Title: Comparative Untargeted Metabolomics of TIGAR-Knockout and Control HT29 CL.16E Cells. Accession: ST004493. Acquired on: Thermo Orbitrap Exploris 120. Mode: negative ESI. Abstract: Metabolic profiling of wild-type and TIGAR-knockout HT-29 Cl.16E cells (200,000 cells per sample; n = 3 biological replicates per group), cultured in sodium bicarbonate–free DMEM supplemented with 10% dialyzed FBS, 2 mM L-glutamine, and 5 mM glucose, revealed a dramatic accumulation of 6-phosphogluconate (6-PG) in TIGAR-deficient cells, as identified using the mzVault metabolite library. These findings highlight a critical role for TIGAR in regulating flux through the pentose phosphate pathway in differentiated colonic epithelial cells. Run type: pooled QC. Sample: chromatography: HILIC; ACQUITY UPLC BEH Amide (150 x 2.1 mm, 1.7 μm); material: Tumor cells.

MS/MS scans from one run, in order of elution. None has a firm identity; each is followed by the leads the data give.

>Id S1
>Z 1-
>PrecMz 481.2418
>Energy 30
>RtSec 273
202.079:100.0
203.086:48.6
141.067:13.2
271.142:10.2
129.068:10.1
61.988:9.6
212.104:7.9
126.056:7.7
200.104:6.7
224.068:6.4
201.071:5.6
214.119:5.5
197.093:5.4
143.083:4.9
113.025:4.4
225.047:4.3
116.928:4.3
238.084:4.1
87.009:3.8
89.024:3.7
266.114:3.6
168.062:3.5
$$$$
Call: No formula scored well. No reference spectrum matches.

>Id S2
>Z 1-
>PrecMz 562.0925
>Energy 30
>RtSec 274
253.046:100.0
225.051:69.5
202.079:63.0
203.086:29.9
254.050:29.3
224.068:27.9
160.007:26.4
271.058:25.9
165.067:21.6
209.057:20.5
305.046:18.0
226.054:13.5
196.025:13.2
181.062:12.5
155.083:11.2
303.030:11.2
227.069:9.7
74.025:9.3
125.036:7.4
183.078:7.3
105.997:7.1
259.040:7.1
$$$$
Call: No formula scored well. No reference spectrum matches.

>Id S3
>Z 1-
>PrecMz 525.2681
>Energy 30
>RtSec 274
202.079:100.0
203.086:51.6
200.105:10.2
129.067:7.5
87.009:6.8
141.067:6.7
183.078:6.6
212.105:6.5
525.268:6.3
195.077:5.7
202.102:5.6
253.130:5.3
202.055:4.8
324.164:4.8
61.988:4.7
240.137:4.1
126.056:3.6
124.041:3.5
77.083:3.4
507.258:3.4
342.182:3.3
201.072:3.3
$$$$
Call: No formula scored well. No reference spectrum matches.

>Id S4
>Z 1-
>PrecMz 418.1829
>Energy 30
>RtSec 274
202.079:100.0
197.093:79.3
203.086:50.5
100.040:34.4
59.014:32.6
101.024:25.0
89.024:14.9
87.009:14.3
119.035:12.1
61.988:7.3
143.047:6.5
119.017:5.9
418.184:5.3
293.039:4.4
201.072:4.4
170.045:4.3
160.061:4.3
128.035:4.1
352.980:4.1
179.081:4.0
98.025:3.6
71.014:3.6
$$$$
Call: Tentative formulas, best first: C17H28N3O9- (86% of fragment height). The first would be C17H29N3O9 as [M-H]-. Assuming C17H28N3O9-: fragment formulas: 197.093 C9H13N2O3-, 170.045 C7H8NO4-, 160.061 C6H10NO4-, 143.047 C5H7N2O3-, 128.035 C5H6NO3-, 119.035 C4H7O4-, 101.024 C4H5O3-, 100.040 C4H6NO2-, 89.024 C3H5O3-, 87.009 C3H3O3-, 59.014 C2H3O2-. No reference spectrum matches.

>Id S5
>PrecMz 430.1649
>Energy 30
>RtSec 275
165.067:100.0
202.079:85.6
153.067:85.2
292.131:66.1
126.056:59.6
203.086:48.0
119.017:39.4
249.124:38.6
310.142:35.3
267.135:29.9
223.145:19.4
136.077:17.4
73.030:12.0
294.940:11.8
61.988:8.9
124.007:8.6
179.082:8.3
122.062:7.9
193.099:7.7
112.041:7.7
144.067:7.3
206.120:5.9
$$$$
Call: Tentative formulas, best first: C18H28N3O7S- (97% of fragment height). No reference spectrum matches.

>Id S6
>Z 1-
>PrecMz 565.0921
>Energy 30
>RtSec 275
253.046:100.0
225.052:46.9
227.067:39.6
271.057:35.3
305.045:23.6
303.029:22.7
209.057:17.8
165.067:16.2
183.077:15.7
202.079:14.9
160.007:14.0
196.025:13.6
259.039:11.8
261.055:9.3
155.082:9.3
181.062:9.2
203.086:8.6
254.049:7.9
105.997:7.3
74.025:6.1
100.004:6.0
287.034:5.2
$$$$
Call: Tentative formulas, best first: C27H21N2O10S- (100% of fragment height). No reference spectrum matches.

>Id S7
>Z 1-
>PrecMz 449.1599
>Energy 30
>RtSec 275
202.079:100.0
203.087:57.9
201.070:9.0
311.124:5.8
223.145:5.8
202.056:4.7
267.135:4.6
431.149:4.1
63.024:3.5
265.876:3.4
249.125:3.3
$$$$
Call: Tentative formulas, best first: C18H29N2O9S- (89% of fragment height). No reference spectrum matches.

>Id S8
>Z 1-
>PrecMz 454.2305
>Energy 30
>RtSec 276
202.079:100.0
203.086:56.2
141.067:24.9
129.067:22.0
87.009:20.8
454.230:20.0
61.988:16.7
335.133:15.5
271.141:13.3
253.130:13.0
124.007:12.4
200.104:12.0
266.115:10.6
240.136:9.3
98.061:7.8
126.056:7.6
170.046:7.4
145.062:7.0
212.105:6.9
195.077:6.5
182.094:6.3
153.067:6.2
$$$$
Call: No formula scored well. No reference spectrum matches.

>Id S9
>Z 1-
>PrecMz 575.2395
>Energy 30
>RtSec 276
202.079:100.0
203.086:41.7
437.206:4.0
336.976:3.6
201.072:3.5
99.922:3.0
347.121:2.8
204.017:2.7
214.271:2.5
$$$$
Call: No formula scored well. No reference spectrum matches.

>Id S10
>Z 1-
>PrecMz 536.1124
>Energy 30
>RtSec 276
202.079:100.0
242.078:58.7
203.087:45.7
227.067:34.8
128.035:31.4 "C5H6NO3-"
143.046:25.1 "C5H7N2O3-"
276.066:24.7
183.077:21.7 "C8H11N2O3-"
224.068:18.2 "C9H10N3O4-"
105.997:17.2 "C2H4NO2S-"
261.056:15.9
169.062:15.2 "C7H9N2O3-"
225.049:14.4
98.025:14.2 "C4H4NO2-"
274.051:13.8
272.090:13.3
155.083:11.0 "C7H11N2O2-"
163.113:10.7 "C11H15O-"
259.041:10.4 "C5H11N2O10-"
160.008:9.9 "C5H6NO3S-"
180.078:9.4 "C8H10N3O2-"
129.039:8.6
$$$$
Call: Ion formula probably C18H26N5O10S2-. Another ion of the same compound would help confirm this. Estimated probability 0.65.

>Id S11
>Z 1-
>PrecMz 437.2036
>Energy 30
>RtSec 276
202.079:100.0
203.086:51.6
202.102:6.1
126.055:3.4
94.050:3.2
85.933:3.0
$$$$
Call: Tentative formulas, best first: C20H29N4O7- (76% of fragment height). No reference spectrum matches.

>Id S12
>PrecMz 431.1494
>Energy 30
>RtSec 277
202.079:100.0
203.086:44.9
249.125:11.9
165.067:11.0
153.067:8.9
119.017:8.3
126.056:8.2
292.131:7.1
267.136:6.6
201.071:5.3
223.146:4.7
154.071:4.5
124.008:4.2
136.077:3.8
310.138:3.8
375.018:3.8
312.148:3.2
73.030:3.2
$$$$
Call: No formula scored well. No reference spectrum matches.

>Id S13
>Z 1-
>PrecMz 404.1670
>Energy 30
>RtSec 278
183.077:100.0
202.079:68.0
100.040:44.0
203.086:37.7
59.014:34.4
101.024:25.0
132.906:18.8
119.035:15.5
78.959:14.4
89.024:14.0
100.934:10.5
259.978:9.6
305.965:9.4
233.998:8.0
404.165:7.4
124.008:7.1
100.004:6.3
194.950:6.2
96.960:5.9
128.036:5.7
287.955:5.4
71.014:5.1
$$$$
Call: Tentative formulas, best first: C16H26N3O9- (64% of fragment height). The first would be C16H27N3O9 as [M-H]-. Assuming C16H26N3O9-: assigned ions: 183.077 C8H11N2O3-, 128.036 C5H6NO3-, 119.035 C4H7O4-, 101.024 C4H5O3-, 100.040 C4H6NO2-, 100.004 C3H2NO3-, 89.024 C3H5O3-, 71.014 C3H3O2-, 59.014 C2H3O2-. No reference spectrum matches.

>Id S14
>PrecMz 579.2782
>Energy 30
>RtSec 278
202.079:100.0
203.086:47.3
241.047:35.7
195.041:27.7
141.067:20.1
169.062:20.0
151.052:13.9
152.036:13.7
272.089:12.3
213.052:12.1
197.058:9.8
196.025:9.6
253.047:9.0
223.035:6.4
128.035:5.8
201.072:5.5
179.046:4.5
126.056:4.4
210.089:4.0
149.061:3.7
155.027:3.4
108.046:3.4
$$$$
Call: No formula scored well. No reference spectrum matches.

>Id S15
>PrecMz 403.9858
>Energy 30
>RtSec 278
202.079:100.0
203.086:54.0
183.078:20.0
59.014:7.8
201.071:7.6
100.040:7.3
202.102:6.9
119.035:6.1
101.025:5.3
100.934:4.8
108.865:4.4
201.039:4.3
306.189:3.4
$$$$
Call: No formula scored well. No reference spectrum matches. The spectrum may be mixed.

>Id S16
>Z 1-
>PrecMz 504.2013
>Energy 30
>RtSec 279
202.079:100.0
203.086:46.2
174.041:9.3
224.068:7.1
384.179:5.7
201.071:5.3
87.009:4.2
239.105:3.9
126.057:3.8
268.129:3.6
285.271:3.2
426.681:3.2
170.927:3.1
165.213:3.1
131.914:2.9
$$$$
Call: No formula scored well. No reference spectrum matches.

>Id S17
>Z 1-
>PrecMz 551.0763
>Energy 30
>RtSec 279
202.079:100.0
203.086:51.2
253.047:39.9
225.052:25.2
271.058:10.6
87.009:9.0 "C3H3O3-"
196.025:7.6
160.008:7.6 "C5H6NO3S-"
165.067:7.0 "C8H9N2O2-"
201.071:6.8
227.069:6.6
209.057:6.2
213.052:6.1
174.040:6.0
128.036:5.9 "C5H6NO3-"
126.057:5.3 "C6H8NO2-"
195.041:5.2
74.025:5.2 "C2H4NO2-"
143.046:4.7 "C5H7N2O3-"
303.030:4.6
183.078:4.6
305.043:4.5
$$$$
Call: Ion formula probably C18H24ClN6O8S2-. Another ion of the same compound would help confirm this. Estimated probability 0.61.

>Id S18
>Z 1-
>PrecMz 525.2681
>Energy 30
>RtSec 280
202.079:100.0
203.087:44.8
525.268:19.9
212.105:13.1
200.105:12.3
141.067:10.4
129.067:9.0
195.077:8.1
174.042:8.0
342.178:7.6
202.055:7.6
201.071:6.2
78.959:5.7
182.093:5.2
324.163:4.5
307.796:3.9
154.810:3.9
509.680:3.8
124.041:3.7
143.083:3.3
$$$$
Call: No formula scored well. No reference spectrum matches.

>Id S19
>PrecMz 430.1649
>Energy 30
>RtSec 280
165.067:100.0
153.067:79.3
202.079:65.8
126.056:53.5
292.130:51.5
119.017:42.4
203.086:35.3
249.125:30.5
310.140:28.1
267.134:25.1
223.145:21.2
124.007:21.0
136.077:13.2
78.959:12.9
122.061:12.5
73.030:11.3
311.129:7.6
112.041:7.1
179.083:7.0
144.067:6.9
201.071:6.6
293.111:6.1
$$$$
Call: Tentative formulas, best first: C18H28N3O7S- (94% of fragment height). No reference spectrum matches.

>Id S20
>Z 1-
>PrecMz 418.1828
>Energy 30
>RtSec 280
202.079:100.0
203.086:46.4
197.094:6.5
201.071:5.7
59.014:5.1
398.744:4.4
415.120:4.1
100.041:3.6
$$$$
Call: Tentative formulas, best first: C17H28N3O9- (80% of fragment height). The first would be C17H29N3O9 as [M-H]-. Assuming C17H28N3O9-: main product ions: 197.094 C9H13N2O3-, 59.014 C2H3O2-. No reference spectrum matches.

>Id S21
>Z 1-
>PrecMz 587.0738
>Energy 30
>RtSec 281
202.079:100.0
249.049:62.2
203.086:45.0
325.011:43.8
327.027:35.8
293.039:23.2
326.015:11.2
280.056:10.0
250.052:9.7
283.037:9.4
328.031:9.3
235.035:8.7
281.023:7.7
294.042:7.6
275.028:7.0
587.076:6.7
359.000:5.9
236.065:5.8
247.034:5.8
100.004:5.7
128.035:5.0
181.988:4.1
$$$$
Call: No formula scored well. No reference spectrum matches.

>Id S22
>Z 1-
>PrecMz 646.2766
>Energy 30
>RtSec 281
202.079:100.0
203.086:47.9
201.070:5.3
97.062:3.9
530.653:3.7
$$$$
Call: Tentative formulas, best first: C35H40N3O9- (83% of fragment height). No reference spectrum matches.
